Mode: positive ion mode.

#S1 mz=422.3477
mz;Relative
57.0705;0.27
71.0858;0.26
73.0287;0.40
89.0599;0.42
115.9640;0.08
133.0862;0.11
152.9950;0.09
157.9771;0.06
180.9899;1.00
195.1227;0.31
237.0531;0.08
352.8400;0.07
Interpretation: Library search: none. No formula scored well. Fragments with one fitting formula: 89.0599 C4H9O2+, 73.0287 C3H5O2+, 57.0705 C4H9+. Possible markers: 89.0599 (polyethylene glycol unit). It comes off at 6.1 min.

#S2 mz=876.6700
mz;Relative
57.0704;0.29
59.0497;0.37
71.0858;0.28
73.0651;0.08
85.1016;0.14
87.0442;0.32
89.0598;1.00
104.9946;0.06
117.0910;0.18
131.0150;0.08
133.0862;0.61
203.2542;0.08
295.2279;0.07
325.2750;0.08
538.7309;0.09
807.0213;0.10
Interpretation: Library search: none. No formula scored well. Fragments with one fitting formula: 133.0862 C6H13O3+, 89.0598 C4H9O2+, 59.0497 C3H7O+. Possible markers: 133.0862 (polyethylene glycol unit), 89.0598 (polyethylene glycol unit). It comes off at 5.4 min.

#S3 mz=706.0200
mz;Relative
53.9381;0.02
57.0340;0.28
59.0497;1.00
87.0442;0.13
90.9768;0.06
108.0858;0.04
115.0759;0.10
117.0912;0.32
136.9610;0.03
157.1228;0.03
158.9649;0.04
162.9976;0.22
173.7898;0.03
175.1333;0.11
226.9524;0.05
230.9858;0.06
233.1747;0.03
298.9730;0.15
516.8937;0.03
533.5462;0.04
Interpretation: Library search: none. No formula scored well. Fragments with one fitting formula: 117.0912 C6H13O2+, 59.0497 C3H7O+, 57.0340 C3H5O+. It comes off at 7.4 min.

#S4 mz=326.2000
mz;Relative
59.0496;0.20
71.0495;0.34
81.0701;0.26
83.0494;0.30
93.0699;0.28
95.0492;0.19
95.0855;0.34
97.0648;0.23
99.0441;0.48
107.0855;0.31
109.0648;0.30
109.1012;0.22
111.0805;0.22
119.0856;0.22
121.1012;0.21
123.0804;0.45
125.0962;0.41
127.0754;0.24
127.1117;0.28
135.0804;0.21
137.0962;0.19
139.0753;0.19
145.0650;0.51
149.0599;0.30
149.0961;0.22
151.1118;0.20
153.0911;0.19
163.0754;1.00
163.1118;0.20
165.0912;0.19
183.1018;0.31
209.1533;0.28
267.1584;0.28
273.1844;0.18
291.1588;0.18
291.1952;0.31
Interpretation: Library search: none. No formula scored well. Fragments with one fitting formula: 107.0855 C8H11+, 95.0855 C7H11+, 71.0495 C4H7O+. It comes off at 2.7 min.

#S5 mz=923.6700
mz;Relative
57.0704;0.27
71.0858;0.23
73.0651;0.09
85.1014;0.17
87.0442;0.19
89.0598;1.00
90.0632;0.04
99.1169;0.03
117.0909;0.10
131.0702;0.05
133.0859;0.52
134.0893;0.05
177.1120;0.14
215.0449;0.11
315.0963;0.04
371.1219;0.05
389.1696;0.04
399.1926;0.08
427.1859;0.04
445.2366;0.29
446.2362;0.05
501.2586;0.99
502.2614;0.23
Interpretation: Ion C45H96NO17+, likely [M+NH4]+ of C45H92O17; structure open. The selected precursor is its M+1 isotope peak. It comes off at 4.7 min.

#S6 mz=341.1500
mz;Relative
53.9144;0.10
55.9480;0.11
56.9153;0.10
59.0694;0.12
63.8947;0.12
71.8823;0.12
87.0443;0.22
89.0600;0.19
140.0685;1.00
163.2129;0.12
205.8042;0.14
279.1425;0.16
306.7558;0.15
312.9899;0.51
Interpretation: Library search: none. No formula scored well. Fragments with one fitting formula: 89.0600 C4H9O2+, 87.0443 C4H7O2+. Possible markers: 89.0600 (polyethylene glycol unit). It comes off at 1.4 min.

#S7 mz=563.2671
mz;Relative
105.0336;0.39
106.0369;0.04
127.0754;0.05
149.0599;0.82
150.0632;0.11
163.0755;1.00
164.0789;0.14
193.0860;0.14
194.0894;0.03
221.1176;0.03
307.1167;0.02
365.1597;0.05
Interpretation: Ion C29H40NO10+, likely [M+NH4]+ of C29H36O10; structure open. The selected precursor is its M+1 isotope peak. It comes off at 4.4 min.

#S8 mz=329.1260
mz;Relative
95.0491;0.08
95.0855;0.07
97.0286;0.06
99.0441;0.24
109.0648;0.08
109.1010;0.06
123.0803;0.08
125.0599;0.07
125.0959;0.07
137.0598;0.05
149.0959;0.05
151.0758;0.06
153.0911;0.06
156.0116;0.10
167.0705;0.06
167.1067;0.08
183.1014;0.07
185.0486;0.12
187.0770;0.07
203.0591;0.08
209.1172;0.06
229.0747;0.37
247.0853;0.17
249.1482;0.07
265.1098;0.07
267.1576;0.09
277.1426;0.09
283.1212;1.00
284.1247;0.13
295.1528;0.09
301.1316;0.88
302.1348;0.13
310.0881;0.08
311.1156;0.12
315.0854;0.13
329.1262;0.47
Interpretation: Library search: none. No formula scored well. Mass differences fit H2O to 311.1156, CO to 301.1316, CH2O2 to 283.1212. Fragments with one fitting formula: 125.0599 C7H9O2+, 109.1010 C8H13+, 95.0855 C7H11+. It comes off at 2.2 min.

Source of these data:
Sample origin: Homo sapiens
MS platform: Q Exactive
Time: day 3
Method: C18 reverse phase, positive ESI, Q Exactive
Material: oral cavity swab
Extract: ethanol-water (9:1)
